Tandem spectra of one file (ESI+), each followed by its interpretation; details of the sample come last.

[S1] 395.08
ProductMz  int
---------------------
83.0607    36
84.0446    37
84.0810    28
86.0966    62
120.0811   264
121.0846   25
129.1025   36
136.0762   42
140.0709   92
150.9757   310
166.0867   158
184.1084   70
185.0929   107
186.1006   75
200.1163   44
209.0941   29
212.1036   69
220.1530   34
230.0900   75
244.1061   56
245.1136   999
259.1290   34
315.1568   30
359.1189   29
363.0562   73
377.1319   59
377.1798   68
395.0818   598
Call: Small ions: 140.0709 C7H10NO2+, 120.0811 C8H10N+, 86.0966 C5H12N+. Commonly read as 120.0811 (phenylalanine immonium), though other structures fit. RT = 2.8 min

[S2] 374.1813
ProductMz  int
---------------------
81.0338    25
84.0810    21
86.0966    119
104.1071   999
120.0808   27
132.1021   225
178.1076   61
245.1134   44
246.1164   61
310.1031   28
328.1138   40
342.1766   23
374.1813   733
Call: Small ions: 132.1021 C6H14NO2+, 104.1071 C5H14NO+, 86.0966 C5H12N+. Commonly read as 104.1071 (choline), though other structures fit. RT = 3.3 min

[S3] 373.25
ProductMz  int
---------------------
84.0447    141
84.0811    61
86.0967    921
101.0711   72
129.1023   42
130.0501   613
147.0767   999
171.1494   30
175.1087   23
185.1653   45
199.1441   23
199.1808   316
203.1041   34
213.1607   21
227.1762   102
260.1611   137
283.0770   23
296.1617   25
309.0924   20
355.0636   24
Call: Small ions: 147.0767 C5H11N2O3+, 130.0501 C5H8NO3+, 101.0711 C4H9N2O+, 86.0967 C5H12N+, 84.0811 C5H10N+, 84.0447 C4H6NO+. Commonly read as 86.0967 (leucine or isoleucine immonium), though other structures fit. RT = 2.6 min

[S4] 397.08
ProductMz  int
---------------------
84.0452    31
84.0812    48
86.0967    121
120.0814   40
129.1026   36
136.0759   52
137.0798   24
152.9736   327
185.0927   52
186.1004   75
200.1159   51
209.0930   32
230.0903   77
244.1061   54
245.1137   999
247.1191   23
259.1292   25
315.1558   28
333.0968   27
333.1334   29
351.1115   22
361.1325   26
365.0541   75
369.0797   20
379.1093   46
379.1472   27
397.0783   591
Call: Small ions: 136.0759 C8H10NO+, 86.0967 C5H12N+. RT = 2.6 min

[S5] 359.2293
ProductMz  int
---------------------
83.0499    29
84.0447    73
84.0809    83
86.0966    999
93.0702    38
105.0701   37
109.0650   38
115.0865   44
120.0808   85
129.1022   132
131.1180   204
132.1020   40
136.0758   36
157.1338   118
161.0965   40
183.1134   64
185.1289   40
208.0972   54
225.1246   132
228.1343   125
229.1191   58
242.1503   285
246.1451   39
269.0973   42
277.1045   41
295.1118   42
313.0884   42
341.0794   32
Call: Small ions: 157.1338 C8H17N2O+, 131.1180 C6H15N2O+, 129.1022 C6H13N2O+, 120.0808 C8H10N+, 86.0966 C5H12N+, 84.0809 C5H10N+, 84.0447 C4H6NO+. Commonly read as 86.0966 (leucine or isoleucine immonium), though other structures fit. RT = 3.4 min

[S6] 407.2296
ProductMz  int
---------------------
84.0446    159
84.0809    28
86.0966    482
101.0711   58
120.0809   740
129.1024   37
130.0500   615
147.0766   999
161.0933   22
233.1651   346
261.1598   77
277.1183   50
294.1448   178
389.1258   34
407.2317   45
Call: Small ions: 147.0766 C5H11N2O3+, 130.0500 C5H8NO3+, 120.0809 C8H10N+, 101.0711 C4H9N2O+, 86.0966 C5H12N+, 84.0446 C4H6NO+. Commonly read as 120.0809 (phenylalanine immonium), 86.0966 (leucine or isoleucine immonium), 84.0446 (glutamate or glutamine fragment), though other structures fit. RT = 3.4 min

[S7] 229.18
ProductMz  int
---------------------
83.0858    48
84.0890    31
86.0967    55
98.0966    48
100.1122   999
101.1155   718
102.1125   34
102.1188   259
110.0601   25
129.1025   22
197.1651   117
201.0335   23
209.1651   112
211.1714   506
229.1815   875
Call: No confident match or formula. RT = 2.9 min

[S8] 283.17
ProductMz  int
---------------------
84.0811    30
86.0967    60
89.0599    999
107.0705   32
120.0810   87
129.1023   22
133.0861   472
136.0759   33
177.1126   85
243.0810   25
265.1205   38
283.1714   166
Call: Small ions: 133.0861 C6H13O3+, 120.0810 C8H10N+, 89.0599 C4H9O2+, 86.0967 C5H12N+. Commonly read as 133.0861 (polyethylene glycol unit), 89.0599 (polyethylene glycol unit), though other structures fit. RT = 2.8 min

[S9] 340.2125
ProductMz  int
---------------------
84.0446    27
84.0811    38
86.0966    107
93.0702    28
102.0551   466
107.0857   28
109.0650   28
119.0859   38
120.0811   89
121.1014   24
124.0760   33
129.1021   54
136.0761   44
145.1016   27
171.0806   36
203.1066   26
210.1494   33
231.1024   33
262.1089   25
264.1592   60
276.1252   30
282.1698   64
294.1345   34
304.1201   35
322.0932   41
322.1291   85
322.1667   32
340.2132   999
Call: Small ions: 145.1016 C11H13+, 136.0761 C8H10NO+, 124.0760 C7H10NO+, 121.1014 C9H13+, 120.0811 C8H10N+, 119.0859 C9H11+, 109.0650 C7H9O+, 107.0857 C8H11+, 102.0551 C4H8NO2+, 93.0702 C7H9+, 86.0966 C5H12N+, 84.0811 C5H10N+, 84.0446 C4H6NO+. Commonly read as 120.0811 (phenylalanine immonium), 86.0966 (leucine or isoleucine immonium), though other structures fit. RT = 3.3 min

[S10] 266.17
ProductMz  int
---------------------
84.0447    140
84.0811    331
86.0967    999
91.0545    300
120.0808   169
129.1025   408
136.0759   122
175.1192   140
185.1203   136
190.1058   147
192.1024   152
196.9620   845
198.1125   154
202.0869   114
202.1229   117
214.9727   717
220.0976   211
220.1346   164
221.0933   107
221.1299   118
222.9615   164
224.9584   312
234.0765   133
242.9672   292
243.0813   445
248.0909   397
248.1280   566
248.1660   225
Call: Small ions: 129.1025 C6H13N2O+, 120.0808 C8H10N+, 91.0545 C7H7+, 86.0967 C5H12N+, 84.0811 C5H10N+. Commonly read as 120.0808 (phenylalanine immonium), 91.0545 (benzyl or tropylium), 86.0967 (leucine or isoleucine immonium), though other structures fit. RT = 2.5 min

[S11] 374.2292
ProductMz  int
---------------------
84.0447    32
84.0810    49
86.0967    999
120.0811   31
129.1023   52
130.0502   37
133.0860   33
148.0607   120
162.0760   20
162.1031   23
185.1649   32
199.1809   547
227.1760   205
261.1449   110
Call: Small ions: 148.0607 C5H10NO4+, 129.1023 C6H13N2O+, 86.0967 C5H12N+. Commonly read as 86.0967 (leucine or isoleucine immonium), though other structures fit. RT = 3.0 min

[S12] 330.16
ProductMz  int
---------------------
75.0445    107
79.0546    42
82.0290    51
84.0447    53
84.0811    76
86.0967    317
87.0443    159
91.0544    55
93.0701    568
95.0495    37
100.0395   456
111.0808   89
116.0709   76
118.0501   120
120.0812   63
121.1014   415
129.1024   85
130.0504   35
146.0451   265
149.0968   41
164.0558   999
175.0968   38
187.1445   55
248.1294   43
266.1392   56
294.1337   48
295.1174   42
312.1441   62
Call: Small ions: 129.1024 C6H13N2O+, 121.1014 C9H13+, 120.0812 C8H10N+, 118.0501 C4H8NO3+, 116.0709 C5H10NO2+, 111.0808 C7H11O+, 100.0395 C4H6NO2+, 93.0701 C7H9+, 91.0544 C7H7+, 87.0443 C4H7O2+, 86.0967 C5H12N+, 84.0811 C5H10N+, 84.0447 C4H6NO+, 82.0290 C4H4NO+, 75.0445 C3H7O2+. Commonly read as 86.0967 (leucine or isoleucine immonium), though other structures fit. RT = 3.1 min

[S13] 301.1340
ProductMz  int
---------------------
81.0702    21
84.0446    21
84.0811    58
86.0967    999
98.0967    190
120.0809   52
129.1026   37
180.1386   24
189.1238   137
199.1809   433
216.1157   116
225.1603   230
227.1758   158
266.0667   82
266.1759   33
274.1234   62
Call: Small ions: 120.0809 C8H10N+, 98.0967 C6H12N+, 86.0967 C5H12N+, 84.0811 C5H10N+. Commonly read as 86.0967 (leucine or isoleucine immonium), though other structures fit. RT = 3.0 min

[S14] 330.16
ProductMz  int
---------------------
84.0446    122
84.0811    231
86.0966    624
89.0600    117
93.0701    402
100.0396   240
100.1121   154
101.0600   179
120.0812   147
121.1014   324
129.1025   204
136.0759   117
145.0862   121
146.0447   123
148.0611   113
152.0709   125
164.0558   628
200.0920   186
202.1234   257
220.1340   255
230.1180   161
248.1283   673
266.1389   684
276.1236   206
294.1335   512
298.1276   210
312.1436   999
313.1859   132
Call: Small ions: 152.0709 C8H10NO2+, 145.0862 C7H13O3+, 136.0759 C8H10NO+, 129.1025 C6H13N2O+, 121.1014 C9H13+, 120.0812 C8H10N+, 101.0600 C5H9O2+, 100.1121 C6H14N+, 100.0396 C4H6NO2+, 93.0701 C7H9+, 89.0600 C4H9O2+, 86.0966 C5H12N+, 84.0811 C5H10N+, 84.0446 C4H6NO+. Commonly read as 86.0966 (leucine or isoleucine immonium), 84.0811 (lysine or pipecolate immonium), though other structures fit. RT = 2.6 min

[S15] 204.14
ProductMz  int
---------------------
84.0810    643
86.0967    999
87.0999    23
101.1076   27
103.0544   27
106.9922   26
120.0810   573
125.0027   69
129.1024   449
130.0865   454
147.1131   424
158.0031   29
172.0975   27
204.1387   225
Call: Small ions: 120.0810 C8H10N+, 86.0967 C5H12N+, 84.0810 C5H10N+. Commonly read as 120.0810 (phenylalanine immonium), 86.0967 (leucine or isoleucine immonium), 84.0810 (lysine or pipecolate immonium), though other structures fit. RT = 2.5 min

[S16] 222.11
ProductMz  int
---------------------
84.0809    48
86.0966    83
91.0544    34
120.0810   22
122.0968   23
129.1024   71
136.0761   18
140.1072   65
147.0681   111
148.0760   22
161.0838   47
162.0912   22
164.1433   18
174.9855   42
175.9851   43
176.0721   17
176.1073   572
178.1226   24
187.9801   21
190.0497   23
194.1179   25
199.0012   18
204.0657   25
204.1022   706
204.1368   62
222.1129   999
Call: Small ions: 140.1072 C8H14NO+, 129.1024 C6H13N2O+, 86.0966 C5H12N+, 84.0809 C5H10N+. RT = 2.5 min

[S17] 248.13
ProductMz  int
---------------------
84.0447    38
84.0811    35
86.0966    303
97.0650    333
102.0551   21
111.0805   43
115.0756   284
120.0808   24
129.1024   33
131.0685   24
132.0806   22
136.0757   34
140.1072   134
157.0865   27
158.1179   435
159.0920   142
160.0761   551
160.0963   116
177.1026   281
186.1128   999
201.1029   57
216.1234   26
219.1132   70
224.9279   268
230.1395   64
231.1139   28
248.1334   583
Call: Small ions: 158.1179 C8H16NO2+, 140.1072 C8H14NO+, 115.0756 C6H11O2+, 97.0650 C6H9O+, 86.0966 C5H12N+. Commonly read as 86.0966 (leucine or isoleucine immonium), though other structures fit. RT = 2.6 min

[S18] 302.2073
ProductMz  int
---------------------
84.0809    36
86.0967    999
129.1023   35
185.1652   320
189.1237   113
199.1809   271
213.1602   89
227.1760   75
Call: Small ions: 86.0967 C5H12N+. Commonly read as 86.0967 (leucine or isoleucine immonium), though other structures fit. RT = 2.4 min

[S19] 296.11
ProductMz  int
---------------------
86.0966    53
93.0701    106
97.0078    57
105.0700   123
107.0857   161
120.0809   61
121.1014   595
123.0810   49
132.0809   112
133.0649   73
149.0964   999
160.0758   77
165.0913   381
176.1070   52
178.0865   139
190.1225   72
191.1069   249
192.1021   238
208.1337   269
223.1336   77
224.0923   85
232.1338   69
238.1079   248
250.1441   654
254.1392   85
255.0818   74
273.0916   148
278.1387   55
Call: Small ions: 132.0809 C9H10N+, 120.0809 C8H10N+, 107.0857 C8H11+, 105.0700 C8H9+, 93.0701 C7H9+, 86.0966 C5H12N+. RT = 3.1 min

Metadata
Source given for the study: Pseudonitzschia
Instrument: Q-Exactive
Preparation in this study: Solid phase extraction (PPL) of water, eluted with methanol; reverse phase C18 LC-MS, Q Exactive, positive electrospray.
Run details: setting: coastal seawater site; material: coastal seawater dissolved organic matter; extract: unfiltered
Title: Pseudonitzschia Metabolomes
Repository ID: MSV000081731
